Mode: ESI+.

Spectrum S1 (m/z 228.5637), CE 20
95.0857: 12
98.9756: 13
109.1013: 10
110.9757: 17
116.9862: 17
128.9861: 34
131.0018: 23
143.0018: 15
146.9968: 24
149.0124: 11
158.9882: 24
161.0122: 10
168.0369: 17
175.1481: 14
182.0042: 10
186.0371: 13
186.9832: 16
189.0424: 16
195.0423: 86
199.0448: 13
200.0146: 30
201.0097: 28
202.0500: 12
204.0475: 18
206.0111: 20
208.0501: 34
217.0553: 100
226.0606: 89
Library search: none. No confident formula.

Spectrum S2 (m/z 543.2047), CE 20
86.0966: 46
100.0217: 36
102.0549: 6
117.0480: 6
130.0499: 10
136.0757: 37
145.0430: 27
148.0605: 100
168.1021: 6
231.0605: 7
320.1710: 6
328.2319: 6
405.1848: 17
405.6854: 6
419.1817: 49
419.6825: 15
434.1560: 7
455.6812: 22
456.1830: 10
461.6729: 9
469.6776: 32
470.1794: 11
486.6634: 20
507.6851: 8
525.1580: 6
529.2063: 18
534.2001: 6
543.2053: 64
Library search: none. No confident formula. By mass alone: 168.1021 C9H14NO2+, 148.0605 C5H10NO4+, 136.0757 C8H10NO+, 130.0499 C5H8NO3+, 102.0549 C4H8NO2+, 86.0966 C5H12N+.

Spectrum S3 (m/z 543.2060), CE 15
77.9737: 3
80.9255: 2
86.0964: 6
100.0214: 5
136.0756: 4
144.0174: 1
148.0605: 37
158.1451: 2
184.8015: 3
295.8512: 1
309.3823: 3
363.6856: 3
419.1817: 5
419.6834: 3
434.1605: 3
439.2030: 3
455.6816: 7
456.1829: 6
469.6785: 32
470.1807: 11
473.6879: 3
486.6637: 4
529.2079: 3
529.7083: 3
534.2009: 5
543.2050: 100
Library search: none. No confident formula. By mass alone: 148.0605 C5H10NO4+, 136.0756 C8H10NO+, 86.0964 C5H12N+.

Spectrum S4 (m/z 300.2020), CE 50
56.9647: 16
71.0809: 4
84.0807: 8
84.9598: 20
85.0283: 8 = C4H5O2+
86.0713: 4
89.0599: 100 = C4H9O2+
91.0543: 11 = C7H7+
99.9290: 6
102.9701: 4
105.0699: 11 = C8H9+ loss of C4H21NO7
123.9101: 6
130.0653: 7
176.8967: 8
199.0751: 12
Likely Hexaethylene glycol, OCCOCCOCCOCCOCCOCCO (C12H26O7, [M+NH4]+). Likely class: Organooxygen compounds. A better scan would help confirm this.
Chance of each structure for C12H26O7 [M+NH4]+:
- Hexaethylene glycol, OCCOCCOCCOCCOCCOCCO: 83%
- not listed: 17%

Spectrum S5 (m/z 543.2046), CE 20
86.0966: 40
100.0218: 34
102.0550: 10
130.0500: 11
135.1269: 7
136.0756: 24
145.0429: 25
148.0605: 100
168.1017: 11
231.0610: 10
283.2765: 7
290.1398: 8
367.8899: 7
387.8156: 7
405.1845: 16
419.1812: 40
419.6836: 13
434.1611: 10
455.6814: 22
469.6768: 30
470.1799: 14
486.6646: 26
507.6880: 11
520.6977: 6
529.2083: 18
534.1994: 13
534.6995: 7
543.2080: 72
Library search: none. No confident formula. By mass alone: 148.0605 C5H10NO4+, 136.0756 C8H10NO+, 130.0500 C5H8NO3+, 102.0550 C4H8NO2+, 86.0966 C5H12N+.

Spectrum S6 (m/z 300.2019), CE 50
56.9648: 12
70.0651: 9
80.0997: 2
84.9597: 7
89.0598: 100 = C4H9O2+
100.0756: 6
105.0700: 4 = C8H9+ loss of C4H21NO7
121.0648: 6 = C8H9O+ loss of C4H21NO6
131.9566: 5
136.0614: 5
150.0244: 3
157.0756: 6
158.0598: 7
171.0803: 8
176.8964: 5
181.0648: 7
183.0797: 6
198.9091: 3
199.0755: 40
213.0903: 5
241.0858: 6
262.9829: 5
265.1781: 5
293.7625: 5
295.8987: 4
Likely Hexaethylene glycol, OCCOCCOCCOCCOCCOCCO (C12H26O7, [M+NH4]+). Likely class: Organooxygen compounds. A better scan would help confirm this.
Chance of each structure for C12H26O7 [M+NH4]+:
- Hexaethylene glycol, OCCOCCOCCOCCOCCOCCO: 83%
- not listed: 17%

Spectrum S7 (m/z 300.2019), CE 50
56.9648: 13
67.0543: 5 = C5H7+
70.0652: 18
84.9597: 6
89.0599: 100 = C4H9O2+
91.0541: 7 = C7H7+
100.0760: 15
105.0697: 4
107.0489: 4 = C7H7O+ loss of C5H23NO6
109.0646: 4
113.0709: 4
117.0699: 5 = C9H9+ loss of C3H21NO7
130.0650: 11
133.0859: 5 = C6H13O3+ loss of C6H17NO4
139.0864: 6
140.9842: 8
141.0481: 5
157.0758: 12
158.0600: 8
167.1879: 4
168.9794: 5
169.0889: 6
174.0908: 4
175.0868: 5
184.1116: 7
185.0710: 5
196.9849: 4
199.0754: 4
Likely Hexaethylene glycol, OCCOCCOCCOCCOCCOCCO (C12H26O7, [M+NH4]+). Likely class: Organooxygen compounds. A better scan would help confirm this.
Chance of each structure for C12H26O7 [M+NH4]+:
- Hexaethylene glycol, OCCOCCOCCOCCOCCOCCO: 83%
- not listed: 17%

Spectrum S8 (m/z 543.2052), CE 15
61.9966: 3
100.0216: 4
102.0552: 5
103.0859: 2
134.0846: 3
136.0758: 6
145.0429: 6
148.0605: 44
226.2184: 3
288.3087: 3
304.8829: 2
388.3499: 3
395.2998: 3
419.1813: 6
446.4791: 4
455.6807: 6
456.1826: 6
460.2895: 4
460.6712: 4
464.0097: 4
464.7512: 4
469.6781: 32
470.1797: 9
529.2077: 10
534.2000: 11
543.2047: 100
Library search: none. No confident formula. By mass alone: 148.0605 C5H10NO4+, 136.0758 C8H10NO+, 102.0552 C4H8NO2+.

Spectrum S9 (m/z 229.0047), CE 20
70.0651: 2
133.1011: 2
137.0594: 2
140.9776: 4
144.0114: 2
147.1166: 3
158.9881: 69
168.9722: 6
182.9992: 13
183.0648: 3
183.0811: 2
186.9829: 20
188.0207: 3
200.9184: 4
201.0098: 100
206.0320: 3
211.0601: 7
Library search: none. No confident formula. Precursor loses CO to 201.0098, CH2O2 to 182.9992.

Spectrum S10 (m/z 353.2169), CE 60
56.9647: 12
59.0491: 8 = C3H7O+
65.0262: 5
73.0648: 6 = C4H9O+
79.0541: 9 = C6H7+
84.9596: 8
87.0442: 35 = C4H7O2+
89.0598: 100 = C4H9O2+
93.0695: 6 = C7H9+
103.0543: 7 = C8H7+
105.0699: 12 = C8H9+
121.0648: 9 = C8H9O+
131.0492: 6 = C9H7O+
137.0596: 6 = C8H9O2+
150.0552: 6
177.0542: 20 = C10H9O3+ loss of C6H24O5
343.1209: 5
Ion formula probably C16H33O8+. A better scan would help confirm this.
Chance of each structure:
- 1,4,7,10,13,16,19,22-octaoxacyclotetracosane, C1COCCOCCOCCOCCOCCOCCOCCO1 as [M+H]+: 12%
- Octaethylene glycol, OCCOCCOCCOCCOCCOCCOCCOCCO as [M+H-H2O]+: 9%
- not listed: 79%

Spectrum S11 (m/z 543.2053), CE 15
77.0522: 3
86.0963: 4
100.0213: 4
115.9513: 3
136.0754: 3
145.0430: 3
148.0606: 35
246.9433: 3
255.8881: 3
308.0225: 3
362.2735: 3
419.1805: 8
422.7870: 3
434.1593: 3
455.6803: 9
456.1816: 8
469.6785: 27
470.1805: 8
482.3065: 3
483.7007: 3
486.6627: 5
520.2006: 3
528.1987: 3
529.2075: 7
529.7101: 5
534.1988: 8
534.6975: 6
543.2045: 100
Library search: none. No confident formula. By mass alone: 148.0606 C5H10NO4+, 86.0963 C5H12N+.

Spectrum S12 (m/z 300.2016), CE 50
56.9648: 8
70.0651: 14
84.9596: 9
89.0598: 100 = C4H9O2+
91.0541: 4 = C7H7+
100.0756: 5
105.0698: 5 = C8H9+ loss of C4H21NO7
126.0219: 4
130.0650: 12
139.0866: 7
146.0597: 5
157.0757: 8
158.0601: 5
165.0918: 4
175.0865: 4
176.8964: 5
Likely Hexaethylene glycol, OCCOCCOCCOCCOCCOCCO (C12H26O7, [M+NH4]+). Likely class: Organooxygen compounds. A better scan would help confirm this.
Chance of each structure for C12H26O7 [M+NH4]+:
- Hexaethylene glycol, OCCOCCOCCOCCOCCOCCO: 83%
- not listed: 17%

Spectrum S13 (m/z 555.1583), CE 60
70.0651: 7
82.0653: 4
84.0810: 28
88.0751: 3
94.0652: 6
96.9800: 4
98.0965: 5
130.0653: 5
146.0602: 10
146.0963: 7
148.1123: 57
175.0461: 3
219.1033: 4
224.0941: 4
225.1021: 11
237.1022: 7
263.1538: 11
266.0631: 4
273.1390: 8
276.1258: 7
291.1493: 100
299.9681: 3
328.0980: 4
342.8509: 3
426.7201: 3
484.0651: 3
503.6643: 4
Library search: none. No confident formula. By mass alone: 148.1123 C10H14N+, 146.0963 C10H12N+, 94.0652 C6H8N+, 84.0810 C5H10N+, 70.0651 C4H8N+.

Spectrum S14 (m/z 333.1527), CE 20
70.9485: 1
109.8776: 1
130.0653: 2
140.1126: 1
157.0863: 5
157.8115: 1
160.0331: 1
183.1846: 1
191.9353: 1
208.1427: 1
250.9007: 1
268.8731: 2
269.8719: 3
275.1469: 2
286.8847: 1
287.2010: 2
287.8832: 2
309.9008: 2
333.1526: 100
Ion formula C13H26NaO8+; adduct and structure open. Another ion of the same compound would help confirm this.

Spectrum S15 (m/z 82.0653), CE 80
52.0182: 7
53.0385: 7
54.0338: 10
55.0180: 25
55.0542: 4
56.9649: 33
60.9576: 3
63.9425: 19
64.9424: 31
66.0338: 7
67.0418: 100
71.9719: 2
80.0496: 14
Ion C5H8N+, likely [M+H]+ of C5H7N; structure open.

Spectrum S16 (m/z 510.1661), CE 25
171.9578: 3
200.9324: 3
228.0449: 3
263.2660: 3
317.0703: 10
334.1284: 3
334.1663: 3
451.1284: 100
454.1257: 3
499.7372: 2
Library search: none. No confident formula.

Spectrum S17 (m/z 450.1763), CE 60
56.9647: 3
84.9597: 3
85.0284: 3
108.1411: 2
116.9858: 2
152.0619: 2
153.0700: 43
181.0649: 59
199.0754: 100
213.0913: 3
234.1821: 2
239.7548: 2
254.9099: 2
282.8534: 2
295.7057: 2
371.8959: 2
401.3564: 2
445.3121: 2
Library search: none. Ranked ion formulas (unconfirmed): C22H28NO9+, score 0.79. Under C22H28NO9+: fragment formulas: 199.0754 C13H11O2+, 181.0649 C13H9O+, 153.0700 C12H9+.

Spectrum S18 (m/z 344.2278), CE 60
55.0541: 5 = C4H7+
56.9648: 20
68.9915: 4
79.0541: 5 = C6H7+
81.0700: 5 = C6H9+
84.9596: 15
85.0283: 9 = C4H5O2+
87.0439: 5 = C4H7O2+
87.9801: 3
89.0598: 100 = C4H9O2+
95.0854: 5 = C7H11+
102.9701: 5
109.0665: 4
130.0651: 7
151.9406: 3
158.9272: 5
162.9915: 3
168.0205: 4
176.9382: 5
177.1439: 5
178.2252: 13
190.9347: 6
295.8634: 3
[M+NH4]+ of C14H30O8; a weak lead is heptaethylene glycol, OCCOCCOCCOCCOCCOCCOCCO or something close to it.
Chance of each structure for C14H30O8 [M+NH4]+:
- heptaethylene glycol, OCCOCCOCCOCCOCCOCCOCCO: 44%
- not listed: 56%

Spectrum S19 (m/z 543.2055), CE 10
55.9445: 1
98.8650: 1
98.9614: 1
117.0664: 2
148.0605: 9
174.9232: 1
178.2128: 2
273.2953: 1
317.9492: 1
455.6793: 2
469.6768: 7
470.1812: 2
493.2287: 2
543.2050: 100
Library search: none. No confident formula. By mass alone: 148.0605 C5H10NO4+, 117.0664 C4H9N2O2+.

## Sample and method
Organism listed for the study: Homo sapiens
Title: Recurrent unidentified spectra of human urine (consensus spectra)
